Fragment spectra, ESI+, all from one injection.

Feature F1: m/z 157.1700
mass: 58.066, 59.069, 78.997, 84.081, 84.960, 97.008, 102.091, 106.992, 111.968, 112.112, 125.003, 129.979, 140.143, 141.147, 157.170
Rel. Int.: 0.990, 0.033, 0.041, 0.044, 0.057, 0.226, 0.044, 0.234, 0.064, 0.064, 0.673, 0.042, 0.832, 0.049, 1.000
label: C3H8N+, -, -, C5H10N+, -, -, -, -, -, C7H14N+, -, -, C9H18N+, -, C9H21N2+ (precursor)
What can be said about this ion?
[M+H]+ of C9H20N2; a weak lead is 4-Amino-2,2,6,6-tetramethylpyridine, CC1(C)CC(N)CC(C)(C)N1 or something close to it. RT 0.3 min.
Structure candidates for C9H20N2 [M+H]+, most likely first: 4-Amino-2,2,6,6-tetramethylpyridine, CC1(C)CC(N)CC(C)(C)N1, p=49%; not listed, p=51%

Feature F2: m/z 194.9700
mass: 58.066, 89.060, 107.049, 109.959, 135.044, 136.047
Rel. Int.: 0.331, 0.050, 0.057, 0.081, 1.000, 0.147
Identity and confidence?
No annotation. RT 0.3 min.

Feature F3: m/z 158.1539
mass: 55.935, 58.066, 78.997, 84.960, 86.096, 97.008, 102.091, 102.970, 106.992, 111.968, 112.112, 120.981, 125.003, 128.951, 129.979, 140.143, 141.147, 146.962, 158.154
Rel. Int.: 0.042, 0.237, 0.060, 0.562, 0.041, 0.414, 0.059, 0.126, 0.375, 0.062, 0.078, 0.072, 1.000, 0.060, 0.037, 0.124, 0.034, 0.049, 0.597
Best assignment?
Ion formula probably C9H20NO+. Some main peaks are unassigned, so the spectrum may be mixed. RT 0.3 min.

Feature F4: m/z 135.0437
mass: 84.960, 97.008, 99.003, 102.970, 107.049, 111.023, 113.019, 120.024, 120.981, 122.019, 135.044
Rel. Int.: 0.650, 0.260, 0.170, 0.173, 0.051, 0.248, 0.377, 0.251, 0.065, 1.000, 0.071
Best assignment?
Ion formula probably C8H7O2+. Another ion of the same compound would help confirm this. Some main peaks are unassigned, so the spectrum may be mixed. RT 0.3 min.

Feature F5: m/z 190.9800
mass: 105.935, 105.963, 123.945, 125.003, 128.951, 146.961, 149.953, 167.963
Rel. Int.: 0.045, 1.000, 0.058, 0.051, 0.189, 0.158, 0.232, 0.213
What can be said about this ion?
Reads as inorganic or metal-containing ion. RT 0.3 min.

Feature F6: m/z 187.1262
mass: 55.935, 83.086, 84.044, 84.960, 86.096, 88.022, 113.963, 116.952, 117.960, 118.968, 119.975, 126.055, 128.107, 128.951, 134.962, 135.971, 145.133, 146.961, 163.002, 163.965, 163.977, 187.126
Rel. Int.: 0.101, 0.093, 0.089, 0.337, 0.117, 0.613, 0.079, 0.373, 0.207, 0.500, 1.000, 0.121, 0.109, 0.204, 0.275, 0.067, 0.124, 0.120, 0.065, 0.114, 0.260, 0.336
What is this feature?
Reads as inorganic or metal-containing ion. RT 0.3 min.

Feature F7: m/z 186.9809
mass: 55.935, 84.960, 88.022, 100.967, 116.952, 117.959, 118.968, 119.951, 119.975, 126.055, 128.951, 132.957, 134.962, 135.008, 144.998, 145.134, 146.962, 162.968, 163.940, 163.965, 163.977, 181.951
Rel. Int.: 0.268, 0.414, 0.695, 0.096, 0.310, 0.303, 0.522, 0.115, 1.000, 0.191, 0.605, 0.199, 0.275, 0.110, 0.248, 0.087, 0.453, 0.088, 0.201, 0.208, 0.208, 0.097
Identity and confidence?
Reads as inorganic or metal-containing ion. RT 0.3 min.

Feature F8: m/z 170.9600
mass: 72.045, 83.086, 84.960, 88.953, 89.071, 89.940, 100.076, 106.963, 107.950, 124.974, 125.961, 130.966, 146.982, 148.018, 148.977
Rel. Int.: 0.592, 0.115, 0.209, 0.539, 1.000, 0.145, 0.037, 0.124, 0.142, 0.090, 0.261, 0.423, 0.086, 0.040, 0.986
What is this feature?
Reads as inorganic or metal-containing ion. RT 1.0 min.

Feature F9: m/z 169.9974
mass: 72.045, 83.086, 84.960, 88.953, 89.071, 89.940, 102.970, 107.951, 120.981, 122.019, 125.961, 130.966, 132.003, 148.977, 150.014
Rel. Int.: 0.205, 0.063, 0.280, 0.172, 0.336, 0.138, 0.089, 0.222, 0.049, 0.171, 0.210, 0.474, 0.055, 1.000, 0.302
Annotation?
Reads as inorganic or metal-containing ion. RT 1.7 min.

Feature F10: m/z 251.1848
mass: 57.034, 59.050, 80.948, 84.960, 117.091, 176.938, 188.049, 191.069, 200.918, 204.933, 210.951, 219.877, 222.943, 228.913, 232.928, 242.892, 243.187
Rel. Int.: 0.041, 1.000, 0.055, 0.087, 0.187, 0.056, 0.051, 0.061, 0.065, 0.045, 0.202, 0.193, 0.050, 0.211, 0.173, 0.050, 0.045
label: C3H5O+, C3H7O+, -, -, C6H13O2+, -, -, -, -, -, -, -, -, -, -, -, -
What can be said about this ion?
Ion formula probably C12H27O5+. This spectrum alone may not be enough to confirm it. RT 2.9 min.
Structure candidates for C12H26O5 [M+H]+, most likely first: Tetrapropylene glycol, CC(O)COC(C)COC(C)COC(C)CO, p=28%; CC(O)COC(C)COCC(C)OCC(C)O, p=3%; 1-[2-[2-(2-hydroxypropoxy)propoxy]propoxy]propan-2-ol, CC(O)COCC(C)OCC(C)OCC(C)O, p=3%; CC(O)COCC(C)OC(C)COCC(C)O, p=3%; not listed, p=63%

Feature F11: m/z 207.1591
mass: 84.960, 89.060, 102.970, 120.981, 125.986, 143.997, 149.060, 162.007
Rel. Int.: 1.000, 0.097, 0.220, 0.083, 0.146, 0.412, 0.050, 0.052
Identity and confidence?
Ion formula probably C10H23O4+. This spectrum alone may not be enough to confirm it. Some main peaks are unassigned, so the spectrum may be mixed. RT 3.2 min.

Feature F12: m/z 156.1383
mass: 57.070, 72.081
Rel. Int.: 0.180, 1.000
label: C4H9+, C4H10N+
Annotation?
C9H18NO+; most likely C9H17NO as [M+H]+. No structure assigned. RT 3.2 min.

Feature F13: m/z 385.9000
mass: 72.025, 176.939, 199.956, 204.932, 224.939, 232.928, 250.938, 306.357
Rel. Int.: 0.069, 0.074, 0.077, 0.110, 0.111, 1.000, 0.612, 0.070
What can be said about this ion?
Reads as inorganic or metal-containing ion. RT 3.5 min.

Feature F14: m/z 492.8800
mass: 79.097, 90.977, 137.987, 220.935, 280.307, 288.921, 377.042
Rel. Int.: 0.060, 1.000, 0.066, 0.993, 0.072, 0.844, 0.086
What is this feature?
Reads as inorganic or metal-containing ion. RT 3.7 min.

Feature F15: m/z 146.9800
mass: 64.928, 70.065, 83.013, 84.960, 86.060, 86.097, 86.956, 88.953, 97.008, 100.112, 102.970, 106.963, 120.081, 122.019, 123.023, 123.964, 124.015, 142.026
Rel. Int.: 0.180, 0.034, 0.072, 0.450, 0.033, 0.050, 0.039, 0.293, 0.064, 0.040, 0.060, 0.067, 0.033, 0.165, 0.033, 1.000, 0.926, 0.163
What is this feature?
Unknown. RT 3.8 min.

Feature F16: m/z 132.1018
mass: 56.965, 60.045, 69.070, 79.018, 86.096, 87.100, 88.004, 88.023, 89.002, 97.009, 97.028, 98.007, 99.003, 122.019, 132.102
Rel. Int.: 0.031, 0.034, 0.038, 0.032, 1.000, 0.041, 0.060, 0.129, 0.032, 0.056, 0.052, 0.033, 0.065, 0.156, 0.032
label: -, -, -, -, C5H12N+, -, -, -, -, -, -, -, -, -, C6H14NO2+ (precursor)
Annotation?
[M+H]+ of C6H13NO2; a weak lead is Leucine, CC(C)CC(N)C(=O)O or something close to it. RT 3.9 min.
Structure candidates for C6H13NO2 [M+H]+, most likely first: Leucine, CC(C)CC(N)C(=O)O, p=50%; Isoleucine, CCC(C)C(N)C(=O)O, p=8%; Norleucine, CCCCC(N)C(=O)O, p=3%; not listed, p=39%

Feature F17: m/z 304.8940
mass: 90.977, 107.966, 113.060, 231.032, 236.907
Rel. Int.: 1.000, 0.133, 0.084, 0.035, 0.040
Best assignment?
Reads as inorganic or metal-containing ion. RT 4.5 min.

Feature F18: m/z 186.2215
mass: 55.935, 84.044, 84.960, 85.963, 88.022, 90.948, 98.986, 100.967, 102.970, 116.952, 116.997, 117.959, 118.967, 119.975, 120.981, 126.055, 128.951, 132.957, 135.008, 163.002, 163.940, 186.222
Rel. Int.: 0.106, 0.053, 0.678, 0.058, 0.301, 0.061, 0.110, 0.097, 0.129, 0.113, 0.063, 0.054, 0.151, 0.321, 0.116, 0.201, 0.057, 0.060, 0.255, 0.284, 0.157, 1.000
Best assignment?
Ion formula probably C12H28N+. This spectrum alone may not be enough to confirm it. Some main peaks are unassigned, so the spectrum may be mixed. RT 4.5 min.

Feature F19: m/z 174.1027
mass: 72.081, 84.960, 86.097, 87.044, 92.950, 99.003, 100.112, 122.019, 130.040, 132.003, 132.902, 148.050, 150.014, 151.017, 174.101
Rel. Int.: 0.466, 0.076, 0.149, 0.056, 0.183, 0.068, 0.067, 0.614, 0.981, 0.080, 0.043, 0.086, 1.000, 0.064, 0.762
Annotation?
Ion formula probably C10H12N3+. This spectrum alone may not be enough to confirm it. RT 4.5 min.

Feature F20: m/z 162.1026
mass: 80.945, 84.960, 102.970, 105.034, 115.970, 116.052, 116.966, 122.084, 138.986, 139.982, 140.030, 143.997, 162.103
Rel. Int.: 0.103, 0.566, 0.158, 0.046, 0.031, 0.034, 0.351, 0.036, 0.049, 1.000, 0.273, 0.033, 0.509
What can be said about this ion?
Reads as inorganic or metal-containing ion. This scan alone may not settle the call. RT 4.5 min.

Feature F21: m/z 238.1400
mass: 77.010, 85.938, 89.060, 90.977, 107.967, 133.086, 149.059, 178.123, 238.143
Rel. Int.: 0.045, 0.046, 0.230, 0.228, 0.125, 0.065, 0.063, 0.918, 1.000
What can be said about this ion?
No annotation. RT 4.7 min.

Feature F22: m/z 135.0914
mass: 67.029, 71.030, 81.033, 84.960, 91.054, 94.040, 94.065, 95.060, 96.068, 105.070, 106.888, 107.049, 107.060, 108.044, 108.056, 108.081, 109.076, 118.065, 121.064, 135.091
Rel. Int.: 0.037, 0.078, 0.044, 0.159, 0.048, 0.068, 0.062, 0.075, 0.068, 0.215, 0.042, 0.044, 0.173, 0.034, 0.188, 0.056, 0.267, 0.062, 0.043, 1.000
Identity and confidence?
Ion formula C8H11N2+; adduct and structure open. RT 5.0 min.

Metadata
Acquired on: Q Exactive
Study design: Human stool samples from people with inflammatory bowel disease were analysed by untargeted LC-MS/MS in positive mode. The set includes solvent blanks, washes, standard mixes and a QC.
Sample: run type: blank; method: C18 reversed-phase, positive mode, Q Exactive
Data set: SEED - Hyperbaric
Keywords: stool
Repository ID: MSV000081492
